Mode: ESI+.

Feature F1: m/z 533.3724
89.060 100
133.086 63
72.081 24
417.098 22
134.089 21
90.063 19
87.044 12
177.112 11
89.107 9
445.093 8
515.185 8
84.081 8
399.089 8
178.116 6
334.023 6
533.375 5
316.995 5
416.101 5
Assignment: Formula candidates: C27H54N2O6P+ 0.13. Small ions: 89.107 C4H13N2+, 89.060 C4H9O2+, 87.044 C4H7O2+, 84.081 C5H10N+, 72.081 C4H10N+. Commonly read as 89.060 (polyethylene glycol unit), though other structures fit. Retention time: 275 s.

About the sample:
Source: Burkholderia
MS platform: Orbitrap ID-X
Medium: M9
Method: Orbitrap ID-X LC-MS/MS
Extract: XAD resin
Title: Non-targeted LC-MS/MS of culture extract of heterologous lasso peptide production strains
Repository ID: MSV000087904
